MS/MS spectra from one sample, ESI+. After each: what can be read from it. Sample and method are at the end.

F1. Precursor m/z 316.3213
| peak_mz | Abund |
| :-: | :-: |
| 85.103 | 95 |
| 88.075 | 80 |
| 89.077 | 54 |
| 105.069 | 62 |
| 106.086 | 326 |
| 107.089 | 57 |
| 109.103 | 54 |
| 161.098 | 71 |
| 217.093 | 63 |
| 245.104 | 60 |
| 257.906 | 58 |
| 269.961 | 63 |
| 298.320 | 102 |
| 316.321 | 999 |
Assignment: Tentative composition C19H42NO2+. Elutes at 6.0 min.

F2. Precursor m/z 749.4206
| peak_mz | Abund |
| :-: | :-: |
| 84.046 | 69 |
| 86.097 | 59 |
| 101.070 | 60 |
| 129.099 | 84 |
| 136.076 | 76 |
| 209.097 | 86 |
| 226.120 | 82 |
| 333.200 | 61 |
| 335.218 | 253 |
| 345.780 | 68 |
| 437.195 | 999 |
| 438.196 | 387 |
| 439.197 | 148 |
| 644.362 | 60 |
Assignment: By mass alone: 101.070 C4H9N2O+, 86.097 C5H12N+. No confident formula. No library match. Elutes at 6.1 min.

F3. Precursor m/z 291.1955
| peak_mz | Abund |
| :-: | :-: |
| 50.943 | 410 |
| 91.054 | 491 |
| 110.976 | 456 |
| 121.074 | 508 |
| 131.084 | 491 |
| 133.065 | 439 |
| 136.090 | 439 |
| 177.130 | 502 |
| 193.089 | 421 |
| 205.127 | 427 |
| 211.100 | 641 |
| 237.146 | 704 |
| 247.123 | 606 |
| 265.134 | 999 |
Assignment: Tentative composition C18H27O3+. Much of the strong signal is not assigned to this ion. Elutes at 6.1 min.

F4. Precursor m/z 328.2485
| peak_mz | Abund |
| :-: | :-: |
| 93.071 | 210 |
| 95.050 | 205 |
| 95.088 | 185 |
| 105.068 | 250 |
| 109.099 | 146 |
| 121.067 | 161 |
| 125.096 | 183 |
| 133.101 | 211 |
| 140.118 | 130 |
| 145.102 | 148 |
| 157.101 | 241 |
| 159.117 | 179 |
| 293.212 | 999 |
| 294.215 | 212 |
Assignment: Tentative composition C18H34NO4+. Elutes at 6.2 min.
Assigned peaks: 93.071 = C7H9+; 95.050 = C6H7O+; 105.068 = C8H9+; 125.096 = C8H13O+; 133.101 = C10H13+; 145.102 = C11H13+; 157.101 = C12H13+; 159.117 = C12H15+; 293.212 = C18H29O3+ loss of H2O + NH3

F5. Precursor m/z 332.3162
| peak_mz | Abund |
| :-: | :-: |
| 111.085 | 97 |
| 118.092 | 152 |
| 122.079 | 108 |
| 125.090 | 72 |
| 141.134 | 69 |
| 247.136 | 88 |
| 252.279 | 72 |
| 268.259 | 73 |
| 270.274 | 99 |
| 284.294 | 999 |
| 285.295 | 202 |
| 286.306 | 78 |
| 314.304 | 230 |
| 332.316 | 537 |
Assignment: Tentative composition C19H42NO3+. Elutes at 6.3 min.
Assigned peaks: 284.294 = C18H38NO+ loss of CH4O2; 314.304 = C19H40NO2+ loss of H2O; 332.316 = C19H42NO3+ (precursor)

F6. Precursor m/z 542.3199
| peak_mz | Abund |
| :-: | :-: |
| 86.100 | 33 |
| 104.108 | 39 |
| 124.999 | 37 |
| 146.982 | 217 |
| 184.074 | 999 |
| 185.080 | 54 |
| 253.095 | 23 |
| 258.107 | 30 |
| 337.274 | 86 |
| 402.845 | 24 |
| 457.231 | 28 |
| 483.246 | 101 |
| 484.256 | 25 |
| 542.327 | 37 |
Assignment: Tentative composition C26H50NNaO7P+. Likely class: Glycerophospholipids. Elutes at 6.3 min.
Assigned peaks: 146.982 = C2H5NaO4P+; 483.246 = C23H41NaO7P+ loss of C3H9N; 542.327 = C26H50NNaO7P+ (precursor)

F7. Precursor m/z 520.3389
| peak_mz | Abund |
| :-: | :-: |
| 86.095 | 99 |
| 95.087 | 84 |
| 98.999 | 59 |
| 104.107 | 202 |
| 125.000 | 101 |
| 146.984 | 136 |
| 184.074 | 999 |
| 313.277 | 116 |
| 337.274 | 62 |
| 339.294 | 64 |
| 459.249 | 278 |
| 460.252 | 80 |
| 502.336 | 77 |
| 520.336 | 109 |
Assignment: A weak lead: LPC 18:2, C26H50NO7P, [M+H]+. Elutes at 6.5 min.
Assigned peaks: 86.095 = C5H12N+; 95.087 = C7H11+; 104.107 = C5H14NO+; 125.000 = C2H6O4P+; 146.984 = C4H4O4P+; 313.277 = C19H37O3+; 337.274 = C21H37O3+; 520.336 = C26H51NO7P+ (precursor)

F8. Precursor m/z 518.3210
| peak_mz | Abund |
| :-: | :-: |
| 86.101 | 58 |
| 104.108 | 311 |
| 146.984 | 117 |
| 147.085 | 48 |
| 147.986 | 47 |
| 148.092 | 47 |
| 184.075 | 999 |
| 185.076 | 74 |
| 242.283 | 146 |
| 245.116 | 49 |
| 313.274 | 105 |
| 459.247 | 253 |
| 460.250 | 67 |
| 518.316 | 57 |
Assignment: A weak lead: LPC 18:3, C26H48NO7P, [M+H]+. Elutes at 6.6 min.
Assigned peaks: 104.108 = C5H14NO+; 146.984 = C4H4O4P+; 242.283 = C16H36N+; 313.274 = C19H37O3+; 459.247 = C23H40O7P+ loss of C3H9N

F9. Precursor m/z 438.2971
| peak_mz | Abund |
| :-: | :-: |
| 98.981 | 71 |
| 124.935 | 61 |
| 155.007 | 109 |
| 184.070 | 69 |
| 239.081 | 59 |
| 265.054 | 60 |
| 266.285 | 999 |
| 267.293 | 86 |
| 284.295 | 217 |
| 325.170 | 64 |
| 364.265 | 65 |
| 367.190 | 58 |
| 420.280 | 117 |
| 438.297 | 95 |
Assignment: Tentative composition C21H45NO6P+. Elutes at 6.7 min.
Assigned peaks: 239.081 = C12H16O3P+; 266.285 = C18H36N+; 284.295 = C18H38NO+; 438.297 = C21H45NO6P+ (precursor)

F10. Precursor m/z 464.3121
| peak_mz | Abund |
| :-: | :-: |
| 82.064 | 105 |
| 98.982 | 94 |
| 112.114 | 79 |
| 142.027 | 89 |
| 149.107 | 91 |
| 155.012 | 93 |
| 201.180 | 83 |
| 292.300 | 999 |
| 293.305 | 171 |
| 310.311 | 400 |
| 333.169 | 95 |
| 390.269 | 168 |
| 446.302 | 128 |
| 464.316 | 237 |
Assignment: A weak lead: LPE O-18:2, C23H46NO6P, [M+H]+. Elutes at 6.8 min.
Assigned peaks: 82.064 = C5H8N+; 98.982 = H4O4P+; 112.114 = C7H14N+; 292.300 = C20H38N+; 310.311 = C20H40NO+; 446.302 = C23H45NO5P+ loss of H2O; 464.316 = C23H47NO6P+ (precursor)

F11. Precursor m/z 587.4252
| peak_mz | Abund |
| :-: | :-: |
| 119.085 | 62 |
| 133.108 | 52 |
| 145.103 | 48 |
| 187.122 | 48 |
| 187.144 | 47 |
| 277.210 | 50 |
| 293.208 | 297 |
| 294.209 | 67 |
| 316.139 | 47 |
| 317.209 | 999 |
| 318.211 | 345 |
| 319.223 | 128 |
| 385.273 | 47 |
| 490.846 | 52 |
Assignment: Tentative composition C34H60NaO6+. Elutes at 6.9 min.
Assigned peaks: 119.085 = C9H11+; 145.103 = C11H13+; 385.273 = C23H38NaO3+

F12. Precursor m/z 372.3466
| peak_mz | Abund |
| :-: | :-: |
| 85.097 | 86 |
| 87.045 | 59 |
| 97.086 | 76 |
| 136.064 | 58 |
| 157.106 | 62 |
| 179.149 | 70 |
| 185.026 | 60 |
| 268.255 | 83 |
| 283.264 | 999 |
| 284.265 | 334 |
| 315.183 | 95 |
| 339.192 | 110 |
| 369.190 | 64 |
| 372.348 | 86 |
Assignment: Tentative composition C22H46NO3+. A better scan would help confirm this. Elutes at 6.9 min.
Assigned peaks: 87.045 = C4H7O2+; 283.264 = C18H35O2+ loss of C4H11NO; 372.348 = C22H46NO3+ (precursor)

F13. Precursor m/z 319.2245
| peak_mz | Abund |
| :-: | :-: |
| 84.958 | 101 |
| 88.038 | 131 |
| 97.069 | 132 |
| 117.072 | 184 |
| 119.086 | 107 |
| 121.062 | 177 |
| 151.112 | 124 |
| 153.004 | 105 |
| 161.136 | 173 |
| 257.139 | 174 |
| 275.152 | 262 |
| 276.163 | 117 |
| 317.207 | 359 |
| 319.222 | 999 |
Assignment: Composition C18H32NaO3+; not identified further. Another ion of the same compound would help confirm this. Elutes at 7.0 min.

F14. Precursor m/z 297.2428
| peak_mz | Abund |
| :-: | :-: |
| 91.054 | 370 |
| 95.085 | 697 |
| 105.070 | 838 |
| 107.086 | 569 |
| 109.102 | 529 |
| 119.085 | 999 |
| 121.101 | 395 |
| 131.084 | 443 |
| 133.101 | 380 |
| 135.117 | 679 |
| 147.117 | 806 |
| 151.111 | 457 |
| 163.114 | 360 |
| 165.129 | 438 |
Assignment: C18H33O3+; most likely C18H32O3 as [M+H]+. No structure assigned. Elutes at 7.0 min.
Assigned peaks: 91.054 = C7H7+; 95.085 = C7H11+; 105.070 = C8H9+; 107.086 = C8H11+; 109.102 = C8H13+; 119.085 = C9H11+; 121.101 = C9H13+; 131.084 = C10H11+; 133.101 = C10H13+; 135.117 = C10H15+; 147.117 = C11H15+; 151.111 = C10H15O+; 165.129 = C11H17O+

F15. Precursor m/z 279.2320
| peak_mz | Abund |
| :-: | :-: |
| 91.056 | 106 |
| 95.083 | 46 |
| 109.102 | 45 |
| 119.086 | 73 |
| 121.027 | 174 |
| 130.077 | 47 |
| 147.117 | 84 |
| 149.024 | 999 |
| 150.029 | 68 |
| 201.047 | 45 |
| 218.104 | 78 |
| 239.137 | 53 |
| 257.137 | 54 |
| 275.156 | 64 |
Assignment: Tentative composition C18H31O2+. A better scan would help confirm this. Much of the strong signal is not assigned to this ion. Elutes at 7.0 min.

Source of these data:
Organism or sample type: Homo sapiens
Mass spectrometer: maXis
Study design: Human breast milk was extracted with different solvents (methanol and ethanol at 50% and 80%) to compare extraction efficiency. Samples were analysed by C18 reversed-phase UHPLC-MS/MS in positive mode.
This injection: material: breast milk; extract: 50% methanol; method: C18 RP-UHPLC, positive mode, maXis Impact
Title: Breast Milk metabolomics - Solvent Screen - take 2
Tags: human samples, breast milk
